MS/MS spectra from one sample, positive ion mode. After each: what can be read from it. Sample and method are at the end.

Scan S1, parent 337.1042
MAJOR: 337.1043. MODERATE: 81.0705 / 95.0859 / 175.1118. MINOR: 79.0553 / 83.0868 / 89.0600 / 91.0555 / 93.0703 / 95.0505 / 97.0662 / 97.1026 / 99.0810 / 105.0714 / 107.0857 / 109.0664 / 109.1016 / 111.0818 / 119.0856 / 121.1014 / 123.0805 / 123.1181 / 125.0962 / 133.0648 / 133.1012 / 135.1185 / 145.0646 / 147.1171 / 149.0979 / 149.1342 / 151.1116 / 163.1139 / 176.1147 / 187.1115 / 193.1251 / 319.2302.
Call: Ion formula probably C18H18NaO5+. Retention time: 5.2 min.
Fragment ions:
  81.0705 C6H9+
  93.0703 C7H9+
  95.0859 C7H11+
  99.0810 C6H11O+
  107.0857 C8H11+
  109.1016 C8H13+
  119.0856 C9H11+
  121.1014 C9H13+
  123.0805 C8H11O+
  125.0962 C8H13O+
  133.0648 C9H9O+
  133.1012 C10H13+
  145.0646 C10H9O+
  147.1171 C11H15+
  151.1116 C10H15O+
  175.1118 C12H15O+
  187.1115 C13H15O+
  337.1043 C18H18NaO5+ precursor

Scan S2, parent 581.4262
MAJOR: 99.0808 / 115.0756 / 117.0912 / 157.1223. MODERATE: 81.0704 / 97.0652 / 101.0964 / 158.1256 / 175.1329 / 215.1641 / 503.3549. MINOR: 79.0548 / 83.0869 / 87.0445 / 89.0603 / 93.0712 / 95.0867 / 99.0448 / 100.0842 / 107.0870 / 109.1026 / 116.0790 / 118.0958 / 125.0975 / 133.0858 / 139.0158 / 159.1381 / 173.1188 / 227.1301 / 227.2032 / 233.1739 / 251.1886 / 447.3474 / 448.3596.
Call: Ion C30H61O10+, likely [M+H]+ of C30H60O10; structure open. Retention time: 5.2 min.
Fragment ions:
  81.0704 C6H9+
  97.0652 C6H9O+
  99.0808 C6H11O+
  101.0964 C6H13O+
  115.0756 C6H11O2+
  117.0912 C6H13O2+
  157.1223 C9H17O2+
  175.1329 C9H19O3+
  215.1641 C12H23O3+
Possible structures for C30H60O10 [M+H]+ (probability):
  C=CCOCC(C)OCC(C)OCC(C)OCC(C)OCC(C)OCC(C)OCC(C)OCC(C)OCC(C)O (in silico) 0.06
  1,5,9,13,17,21,25,29,33,37-decaoxacyclotetracontane, C1COCCCOCCCOCCCOCCCOCCCOCCCOCCCOCCCOCCCOC1 0.05
  something else 0.89

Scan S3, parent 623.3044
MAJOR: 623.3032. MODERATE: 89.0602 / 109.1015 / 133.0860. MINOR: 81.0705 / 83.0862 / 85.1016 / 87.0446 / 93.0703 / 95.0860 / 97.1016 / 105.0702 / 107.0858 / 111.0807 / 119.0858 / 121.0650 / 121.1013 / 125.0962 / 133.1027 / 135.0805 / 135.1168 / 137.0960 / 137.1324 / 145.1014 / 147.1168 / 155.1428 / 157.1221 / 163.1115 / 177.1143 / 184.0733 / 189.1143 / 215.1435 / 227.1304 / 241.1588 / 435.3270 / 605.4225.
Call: Likely (AA-BD)3 cyclic, O=C1CCCCC(=O)OCCCCOC(=O)CCCCC(=O)OCCCCOC(=O)CCCCC(=O)OCCCCO1 (C30H48O12, [M+Na]+). Likely class: Carboxylic acids and derivatives. This ion alone may not settle the call. Retention time: 5.2 min.
Fragment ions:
  81.0705 C6H9+
  83.0862 C6H11+
  85.1016 C6H13+
  87.0446 C4H7O2+
  89.0602 C4H9O2+
  93.0703 C7H9+
  95.0860 C7H11+
  97.1016 C7H13+
  105.0702 C8H9+
  107.0858 C8H11+
  109.1015 C8H13+
  111.0807 C7H11O+
  119.0858 C9H11+
  121.0650 C8H9O+
  121.1013 C9H13+
  125.0962 C8H13O+
  133.0860 C6H13O3+
  135.0805 C9H11O+
  135.1168 C10H15+
  137.0960 C9H13O+
  137.1324 C10H17+
  145.1014 C11H13+
  147.1168 C11H15+
  155.1428 C10H19O+
  157.1221 C9H17O2+
  163.1115 C11H15O+
  184.0733 C9H12O4+•
  215.1435 C15H19O+
  241.1588 C17H21O+
  623.3032 C30H48NaO12+ precursor

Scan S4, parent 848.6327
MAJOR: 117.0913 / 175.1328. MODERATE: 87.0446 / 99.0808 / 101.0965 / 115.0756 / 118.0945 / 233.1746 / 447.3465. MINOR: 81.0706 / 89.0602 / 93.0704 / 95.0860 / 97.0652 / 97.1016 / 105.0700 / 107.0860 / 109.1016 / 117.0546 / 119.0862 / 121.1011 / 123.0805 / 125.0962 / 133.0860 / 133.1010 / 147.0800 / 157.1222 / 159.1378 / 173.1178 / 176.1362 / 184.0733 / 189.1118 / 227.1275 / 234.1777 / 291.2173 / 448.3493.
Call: Ion formula probably C42H90NO15+. This ion alone may not settle the call. Retention time: 5.2 min.
Fragment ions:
  87.0446 C4H7O2+
  99.0808 C6H11O+
  101.0965 C6H13O+
  115.0756 C6H11O2+
  117.0913 C6H13O2+
  175.1328 C9H19O3+
  233.1746 C12H25O4+
  447.3465 C28H47O4+

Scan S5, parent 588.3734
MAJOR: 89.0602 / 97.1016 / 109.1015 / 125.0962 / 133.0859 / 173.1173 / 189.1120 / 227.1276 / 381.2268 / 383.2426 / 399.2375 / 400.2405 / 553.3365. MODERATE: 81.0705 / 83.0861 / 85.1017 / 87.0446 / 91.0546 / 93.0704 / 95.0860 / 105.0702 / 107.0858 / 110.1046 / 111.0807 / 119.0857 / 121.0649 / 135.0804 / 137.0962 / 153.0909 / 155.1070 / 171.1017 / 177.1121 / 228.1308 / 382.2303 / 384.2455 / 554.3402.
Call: Ion formula probably C30H54NO10+. Retention time: 5.3 min.
Fragment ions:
  81.0705 C6H9+
  83.0861 C6H11+
  85.1017 C6H13+
  87.0446 C4H7O2+
  89.0602 C4H9O2+
  91.0546 C7H7+
  93.0704 C7H9+
  95.0860 C7H11+
  97.1016 C7H13+
  105.0702 C8H9+
  107.0858 C8H11+
  109.1015 C8H13+
  111.0807 C7H11O+
  119.0857 C9H11+
  121.0649 C8H9O+
  125.0962 C8H13O+
  133.0859 C6H13O3+
  135.0804 C9H11O+
  137.0962 C9H13O+
  153.0909 C9H13O2+
  155.1070 C9H15O2+
  171.1017 C9H15O3+
  173.1173 C9H17O3+
  177.1121 C8H17O4+
  189.1120 C9H17O4+
  227.1276 C12H19O4+
  381.2268 C21H33O6+
  383.2426 C21H35O6+
  399.2375 C21H35O7+
  553.3365 C30H49O9+ (loss of H2O + NH3)

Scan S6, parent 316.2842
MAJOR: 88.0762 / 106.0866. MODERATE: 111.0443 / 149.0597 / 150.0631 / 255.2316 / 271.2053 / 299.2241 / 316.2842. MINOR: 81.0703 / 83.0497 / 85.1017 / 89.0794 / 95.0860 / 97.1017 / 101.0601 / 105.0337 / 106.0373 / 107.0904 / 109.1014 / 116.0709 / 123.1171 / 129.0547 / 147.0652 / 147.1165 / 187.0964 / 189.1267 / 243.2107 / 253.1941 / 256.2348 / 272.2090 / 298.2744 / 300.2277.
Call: [M+H]+ of C18H37NO3; a weak lead is N,N-bis(2-hydroxyethyl)tetradecanamide, CCCCCCCCCCCCCC(=O)N(CCO)CCO or something close to it. Likely class: Fatty Acyls. Retention time: 5.3 min.
Fragment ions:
  88.0762 C4H10NO+
  101.0601 C5H9O2+
  106.0866 C4H12NO2+
  111.0443 C6H7O2+
  116.0709 C5H10NO2+
  129.0547 C6H9O3+
  255.2316 C16H31O2+ (loss of C2H7NO)
  316.2842 C18H38NO3+ precursor
Possible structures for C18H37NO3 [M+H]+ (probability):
  N,N-bis(2-hydroxyethyl)tetradecanamide, CCCCCCCCCCCCCC(=O)N(CCO)CCO 0.60
  something else 0.40

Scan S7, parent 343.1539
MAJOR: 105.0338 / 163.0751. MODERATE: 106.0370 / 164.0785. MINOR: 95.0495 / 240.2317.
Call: [M+H]+ of C20H22O5; best candidate, uncertain: Di(propylene glycol) dibenzoate, CC(COCC(C)OC(=O)c1ccccc1)OC(=O)c1ccccc1. Likely class: Benzene and substituted derivatives. Retention time: 5.3 min.
Fragment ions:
  105.0338 C7H5O+
  163.0751 C10H11O2+
Possible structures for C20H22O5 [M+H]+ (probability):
  Di(propylene glycol) dibenzoate, CC(COCC(C)OC(=O)c1ccccc1)OC(=O)c1ccccc1 0.61
  2-(2-benzoyloxypropoxy)propyl benzoate, CC(COC(=O)c1ccccc1)OCC(C)OC(=O)c1ccccc1 0.11
  3-(3-benzoyloxypropoxy)propyl benzoate, O=C(OCCCOCCCOC(=O)c1ccccc1)c1ccccc1 0.10
  2-(1-benzoyloxypropan-2-yloxy)propyl benzoate, CC(COC(=O)c1ccccc1)OC(C)COC(=O)c1ccccc1 0.09
  something else 0.09

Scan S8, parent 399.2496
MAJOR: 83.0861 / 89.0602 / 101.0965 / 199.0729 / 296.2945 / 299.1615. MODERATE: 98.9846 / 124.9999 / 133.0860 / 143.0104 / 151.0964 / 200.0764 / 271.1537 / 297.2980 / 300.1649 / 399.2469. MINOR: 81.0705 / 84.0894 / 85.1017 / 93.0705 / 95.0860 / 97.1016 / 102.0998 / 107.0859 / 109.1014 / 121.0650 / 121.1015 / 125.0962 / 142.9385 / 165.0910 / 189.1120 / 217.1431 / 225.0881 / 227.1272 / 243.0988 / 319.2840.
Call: Likely Tri(butoxyethyl)phosphate, CCCCOCCOP(=O)(OCCOCCCC)OCCOCCCC (C18H39O7P, [M+H]+). Likely class: Organic phosphoric acids and derivatives. Retention time: 5.3 min.
Fragment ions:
  83.0861 C6H11+
  89.0602 C4H9O2+
  98.9846 H4O4P+
  101.0965 C6H13O+
  121.0650 C8H9O+
  124.9999 C2H6O4P+
  133.0860 C6H13O3+
  143.0104 C2H8O5P+
  151.0964 C6H15O4+
  199.0729 C6H16O5P+
  299.1615 C12H28O6P+
  399.2469 C18H40O7P+ precursor
Possible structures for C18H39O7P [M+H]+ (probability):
  Tri(butoxyethyl)phosphate, CCCCOCCOP(=O)(OCCOCCCC)OCCOCCCC 0.89
  something else 0.11

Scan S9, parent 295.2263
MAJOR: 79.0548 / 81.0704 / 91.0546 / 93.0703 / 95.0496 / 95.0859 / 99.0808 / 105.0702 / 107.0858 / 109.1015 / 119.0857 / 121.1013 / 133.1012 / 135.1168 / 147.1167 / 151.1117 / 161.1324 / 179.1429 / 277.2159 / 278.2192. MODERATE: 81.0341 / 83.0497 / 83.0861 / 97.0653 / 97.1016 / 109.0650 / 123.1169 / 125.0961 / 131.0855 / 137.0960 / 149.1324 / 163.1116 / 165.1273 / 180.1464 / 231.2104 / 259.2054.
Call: Tentatively the lipid FA 18:3;O (C18H30O3, [M+H]+). Retention time: 5.3 min.
Fragment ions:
  79.0548 C6H7+
  81.0341 C5H5O+
  81.0704 C6H9+
  83.0497 C5H7O+
  83.0861 C6H11+
  91.0546 C7H7+
  93.0703 C7H9+
  95.0496 C6H7O+
  95.0859 C7H11+
  97.0653 C6H9O+
  97.1016 C7H13+
  99.0808 C6H11O+
  105.0702 C8H9+
  107.0858 C8H11+
  109.0650 C7H9O+
  109.1015 C8H13+
  119.0857 C9H11+
  121.1013 C9H13+
  123.1169 C9H15+
  125.0961 C8H13O+
  131.0855 C10H11+
  133.1012 C10H13+
  135.1168 C10H15+
  137.0960 C9H13O+
  147.1167 C11H15+
  149.1324 C11H17+
  151.1117 C10H15O+
  161.1324 C12H17+
  163.1116 C11H15O+
  165.1273 C11H17O+
  179.1429 C12H19O+
  231.2104 C17H27+ (loss of CH2O2 + H2O)
  259.2054 C18H27O+ (loss of 2 H2O)
  277.2159 C18H29O2+ (loss of H2O)

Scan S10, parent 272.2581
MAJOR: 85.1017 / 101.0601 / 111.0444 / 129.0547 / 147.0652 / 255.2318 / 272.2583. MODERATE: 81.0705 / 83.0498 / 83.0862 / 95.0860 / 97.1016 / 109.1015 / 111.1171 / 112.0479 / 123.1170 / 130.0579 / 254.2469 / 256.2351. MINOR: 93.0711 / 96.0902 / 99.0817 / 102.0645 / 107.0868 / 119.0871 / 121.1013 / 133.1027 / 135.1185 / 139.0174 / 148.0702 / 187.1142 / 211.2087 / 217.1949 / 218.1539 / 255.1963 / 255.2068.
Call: Ion formula probably C16H34NO2+. Retention time: 5.3 min.

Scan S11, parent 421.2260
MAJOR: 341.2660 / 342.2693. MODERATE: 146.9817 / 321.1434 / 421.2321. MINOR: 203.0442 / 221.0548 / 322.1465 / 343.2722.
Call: [M+Na]+ of C18H38O7S; probably 2-[2-(2-dodecoxyethoxy)ethoxy]ethyl hydrogen sulfate, CCCCCCCCCCCCOCCOCCOCCOS(=O)(=O)O or a near isomer. Retention time: 5.3 min.
Fragment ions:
  341.2660 C18H38NaO4+ (loss of SO3)
Possible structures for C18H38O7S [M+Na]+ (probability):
  2-[2-(2-dodecoxyethoxy)ethoxy]ethyl hydrogen sulfate, CCCCCCCCCCCCOCCOCCOCCOS(=O)(=O)O 0.73
  something else 0.27

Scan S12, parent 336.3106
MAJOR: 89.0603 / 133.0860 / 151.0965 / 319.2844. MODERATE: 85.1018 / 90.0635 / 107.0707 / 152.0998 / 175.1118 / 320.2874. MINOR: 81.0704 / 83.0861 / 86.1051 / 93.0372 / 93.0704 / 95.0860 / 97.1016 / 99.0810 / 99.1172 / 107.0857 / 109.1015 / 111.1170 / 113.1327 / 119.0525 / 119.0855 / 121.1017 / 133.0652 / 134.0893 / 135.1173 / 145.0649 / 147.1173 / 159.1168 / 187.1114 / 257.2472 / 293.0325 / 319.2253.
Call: [M+NH4]+ of C18H38O4; probably Triethylene Glycol Monododecyl Ether, CCCCCCCCCCCCOCCOCCOCCO or a near isomer. Likely class: Organooxygen compounds. Retention time: 5.3 min.
Fragment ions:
  85.1018 C6H13+
  107.0707 C4H11O3+
  151.0965 C6H15O4+
  319.2844 C18H39O4+ (loss of NH3)
Possible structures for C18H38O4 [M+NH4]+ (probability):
  Triethylene Glycol Monododecyl Ether, CCCCCCCCCCCCOCCOCCOCCO 0.71
  2-[2-[2-(10-methylundecoxy)ethoxy]ethoxy]ethanol, CC(C)CCCCCCCCCOCCOCCOCCO 0.06
  2-[2-[2-(3-methylundecoxy)ethoxy]ethoxy]ethanol, CCCCCCCCC(C)CCOCCOCCOCCO 0.05
  2-[2-[2-(9-methylundecoxy)ethoxy]ethoxy]ethanol, CCC(C)CCCCCCCCOCCOCCOCCO 0.04
  2-[2-[2-(5-methylundecoxy)ethoxy]ethoxy]ethanol, CCCCCCC(C)CCCCOCCOCCOCCO 0.03
  something else 0.11

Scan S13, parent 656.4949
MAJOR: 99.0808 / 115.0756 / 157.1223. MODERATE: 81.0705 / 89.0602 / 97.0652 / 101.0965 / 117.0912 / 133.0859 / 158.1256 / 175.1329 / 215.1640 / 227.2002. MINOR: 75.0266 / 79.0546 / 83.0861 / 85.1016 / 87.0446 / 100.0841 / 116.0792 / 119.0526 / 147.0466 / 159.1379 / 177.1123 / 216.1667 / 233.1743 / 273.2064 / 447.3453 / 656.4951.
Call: Ion C33H70NO11+, likely [M+NH4]+ of C33H66O11; structure open. Likely class: Organooxygen compounds. Retention time: 5.3 min.
Fragment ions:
  81.0705 C6H9+
  87.0446 C4H7O2+
  89.0602 C4H9O2+
  97.0652 C6H9O+
  99.0808 C6H11O+
  101.0965 C6H13O+
  115.0756 C6H11O2+
  117.0912 C6H13O2+
  133.0859 C6H13O3+
  157.1223 C9H17O2+
  175.1329 C9H19O3+
  215.1640 C12H23O3+
  227.2002 C14H27O2+
  656.4951 C33H70NO11+ precursor
Possible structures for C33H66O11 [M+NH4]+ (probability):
  C=CCOCC(C)OCC(C)OCC(C)OCC(C)OCC(C)OCC(C)OCC(C)OCC(C)OCC(C)OCC(C)O (in silico) 0.15
  C=CCOC(C)COC(C)COC(C)COC(C)COC(C)COC(C)COC(C)COC(C)COC(C)COC(C)CO (in silico) 0.05
  something else 0.80

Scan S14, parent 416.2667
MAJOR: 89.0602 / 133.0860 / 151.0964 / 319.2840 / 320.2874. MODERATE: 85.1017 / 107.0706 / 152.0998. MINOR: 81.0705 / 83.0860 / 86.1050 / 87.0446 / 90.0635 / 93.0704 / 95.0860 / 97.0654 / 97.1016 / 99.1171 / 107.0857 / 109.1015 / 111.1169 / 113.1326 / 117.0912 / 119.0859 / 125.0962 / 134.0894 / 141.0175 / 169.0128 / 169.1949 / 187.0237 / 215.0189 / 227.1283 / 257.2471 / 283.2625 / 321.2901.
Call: [M+NH4]+ of C18H38O7S; probably 2-[2-(2-dodecoxyethoxy)ethoxy]ethyl hydrogen sulfate, CCCCCCCCCCCCOCCOCCOCCOS(=O)(=O)O or a near isomer. Likely class: Organic sulfuric acids and derivatives. Retention time: 5.3 min.
Fragment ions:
  85.1017 C6H13+
  89.0602 C4H9O2+
  107.0706 C4H11O3+
  133.0860 C6H13O3+
  151.0964 C6H15O4+
  319.2840 C18H39O4+ (loss of H3NO3S)
Possible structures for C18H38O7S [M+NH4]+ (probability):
  2-[2-(2-dodecoxyethoxy)ethoxy]ethyl hydrogen sulfate, CCCCCCCCCCCCOCCOCCOCCOS(=O)(=O)O 0.70
  something else 0.30

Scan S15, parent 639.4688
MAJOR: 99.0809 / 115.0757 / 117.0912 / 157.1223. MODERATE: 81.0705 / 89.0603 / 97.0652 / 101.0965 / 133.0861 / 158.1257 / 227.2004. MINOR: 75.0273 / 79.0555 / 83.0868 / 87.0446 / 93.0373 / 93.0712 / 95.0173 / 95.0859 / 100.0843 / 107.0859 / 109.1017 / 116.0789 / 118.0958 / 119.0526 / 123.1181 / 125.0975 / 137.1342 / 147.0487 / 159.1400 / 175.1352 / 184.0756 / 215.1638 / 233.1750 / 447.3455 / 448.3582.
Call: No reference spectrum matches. Tentative formulas, best first: C33H67O11+ 0.73. Top candidate: [M+H]+ of C33H66O11. Assuming C33H67O11+: fragments: 227.2004 C14H27O2+, 215.1638 C12H23O3+, 157.1223 C9H17O2+, 133.0861 C6H13O3+, 117.0912 C6H13O2+, 115.0757 C6H11O2+, 101.0965 C6H13O+, 99.0809 C6H11O+, 97.0652 C6H9O+, 89.0603 C4H9O2+, 87.0446 C4H7O2+, 81.0705 C6H9+. Retention time: 5.4 min.

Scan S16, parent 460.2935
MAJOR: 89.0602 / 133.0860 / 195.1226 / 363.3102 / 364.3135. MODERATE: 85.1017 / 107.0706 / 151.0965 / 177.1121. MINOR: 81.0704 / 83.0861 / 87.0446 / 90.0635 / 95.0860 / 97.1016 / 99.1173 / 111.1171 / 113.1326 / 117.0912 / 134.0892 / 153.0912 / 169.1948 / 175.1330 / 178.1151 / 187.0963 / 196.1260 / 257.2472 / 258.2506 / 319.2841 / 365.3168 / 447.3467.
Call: [M+NH4]+ of C20H42O8S; probably CCCCCCCCCCCCOCCOCCOCCOCCOS(=O)(=O)O or a near isomer. Likely class: Organic sulfuric acids and derivatives. Retention time: 5.4 min.
Fragment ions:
  85.1017 C6H13+
  89.0602 C4H9O2+
  107.0706 C4H11O3+
  117.0912 C6H13O2+
  133.0860 C6H13O3+
  151.0965 C6H15O4+
  177.1121 C8H17O4+
  195.1226 C8H19O5+
  257.2472 C16H33O2+
  363.3102 C20H43O5+ (loss of H3NO3S)
Possible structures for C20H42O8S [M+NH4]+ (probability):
  CCCCCCCCCCCCOCCOCCOCCOCCOS(=O)(=O)O 0.74
  something else 0.26

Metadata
Listed for the study as a whole: Homo sapiens, environmental samples
MS platform: Orbitrap (Q-Exactive)
Preparation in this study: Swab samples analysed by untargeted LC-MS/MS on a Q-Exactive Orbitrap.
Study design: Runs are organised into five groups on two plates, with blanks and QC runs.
Material: swab
Accession: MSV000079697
